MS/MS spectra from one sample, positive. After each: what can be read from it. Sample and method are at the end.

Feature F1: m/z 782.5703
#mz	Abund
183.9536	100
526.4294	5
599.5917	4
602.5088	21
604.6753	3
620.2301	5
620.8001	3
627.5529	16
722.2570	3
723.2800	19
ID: Tentative composition C44H81NO8P+. A better scan would help confirm this. Much of the strong signal is not assigned to this ion. Elutes at 904 s.

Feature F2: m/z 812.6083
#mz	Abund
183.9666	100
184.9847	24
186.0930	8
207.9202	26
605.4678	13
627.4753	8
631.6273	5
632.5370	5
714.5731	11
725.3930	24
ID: Tentative composition C46H85NO8P+. The selected precursor is its M+2 isotope peak. Elutes at 975 s.

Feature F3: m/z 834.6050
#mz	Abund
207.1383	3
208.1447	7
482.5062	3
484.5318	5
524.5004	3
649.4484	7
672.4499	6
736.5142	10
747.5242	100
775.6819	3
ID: Tentative composition C46H86NNaO8P+. Another ion of the same compound would help confirm this. Elutes at 890 s.
Fragment ions: 747.5242 C42H77NaO7P+

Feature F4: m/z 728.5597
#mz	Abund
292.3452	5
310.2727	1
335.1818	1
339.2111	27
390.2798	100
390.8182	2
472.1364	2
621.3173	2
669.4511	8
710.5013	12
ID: Tentatively the lipid PE O-36:3 (C41H78NO7P, [M+H]+). A better scan would help confirm this. Elutes at 922 s.

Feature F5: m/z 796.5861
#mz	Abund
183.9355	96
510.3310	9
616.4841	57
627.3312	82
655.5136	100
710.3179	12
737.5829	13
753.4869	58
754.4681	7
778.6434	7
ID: Tentative composition C45H83NO8P+. A better scan would help confirm this. Much of the strong signal is not assigned to this ion. Elutes at 936 s.

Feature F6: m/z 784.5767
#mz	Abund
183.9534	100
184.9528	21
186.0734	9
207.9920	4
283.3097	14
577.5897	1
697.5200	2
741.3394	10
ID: Tentative composition C44H81NO8P+. The selected precursor is its M+2 isotope peak. Elutes at 831 s.

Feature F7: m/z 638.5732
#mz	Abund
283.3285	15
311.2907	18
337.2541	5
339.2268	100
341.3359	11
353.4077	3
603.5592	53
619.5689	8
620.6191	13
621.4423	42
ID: Tentative composition C39H76NO5+. A better scan would help confirm this. Much of the strong signal is not assigned to this ion. Elutes at 1009 s.

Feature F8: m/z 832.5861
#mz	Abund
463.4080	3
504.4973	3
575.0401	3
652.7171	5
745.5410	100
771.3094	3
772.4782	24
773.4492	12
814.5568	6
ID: Tentative composition C46H84NNaO8P+. Another ion of the same compound would help confirm this. Elutes at 816 s.

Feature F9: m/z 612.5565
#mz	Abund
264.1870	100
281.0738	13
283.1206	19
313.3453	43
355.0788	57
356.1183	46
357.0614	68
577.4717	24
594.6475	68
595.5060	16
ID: Tentative composition C37H74NO5+. Much of the strong signal is not assigned to this ion. Elutes at 963 s.

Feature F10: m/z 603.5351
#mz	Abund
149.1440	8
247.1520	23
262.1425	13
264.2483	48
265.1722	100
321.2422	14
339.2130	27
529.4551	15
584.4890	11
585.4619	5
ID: Tentative composition C39H71O4+. Much of the strong signal is not assigned to this ion. Elutes at 986 s.

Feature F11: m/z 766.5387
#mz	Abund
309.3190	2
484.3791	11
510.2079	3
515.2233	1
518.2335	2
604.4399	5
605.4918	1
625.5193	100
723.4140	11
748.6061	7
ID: Likely formula C43H76NO8P ([M+H]+, ion C43H77NO8P+). Elutes at 779 s.
Fragment ions: 625.5193 C41H69O4+

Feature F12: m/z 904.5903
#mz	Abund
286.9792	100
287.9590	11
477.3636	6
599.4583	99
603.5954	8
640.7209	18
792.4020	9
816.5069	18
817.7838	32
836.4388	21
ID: Tentative composition C47H87NO13P+. A better scan would help confirm this. Elutes at 633 s.
Fragment ions: 286.9792 C6H8O11P+; 816.5069 C42H75NO12P+

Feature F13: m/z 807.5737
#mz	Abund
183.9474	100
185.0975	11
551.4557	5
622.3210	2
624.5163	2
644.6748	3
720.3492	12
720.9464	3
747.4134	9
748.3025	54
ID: Tentative composition C46H81NO8P+. The selected precursor is its M+1 isotope peak. Elutes at 858 s.

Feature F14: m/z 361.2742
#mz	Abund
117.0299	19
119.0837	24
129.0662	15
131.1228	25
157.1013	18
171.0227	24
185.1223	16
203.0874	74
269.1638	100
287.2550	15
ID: Tentative composition C23H37O3+. A better scan would help confirm this. Much of the strong signal is not assigned to this ion. Elutes at 67 s.

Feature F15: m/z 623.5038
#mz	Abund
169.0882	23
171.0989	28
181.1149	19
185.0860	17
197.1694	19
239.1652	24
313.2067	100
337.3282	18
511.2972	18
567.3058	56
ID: Tentative composition C41H67O4+. A better scan would help confirm this. Much of the strong signal is not assigned to this ion. Elutes at 717 s.

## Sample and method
Species: Mus musculus
Acquired on: LTQ-FT Thermo Scientific
Treatment: fed high-fat diet
Method: TG positive mode LC-MS, LTQ ion trap
Genotype: wild type
Material: hepatocyte lipid droplets
Dataset: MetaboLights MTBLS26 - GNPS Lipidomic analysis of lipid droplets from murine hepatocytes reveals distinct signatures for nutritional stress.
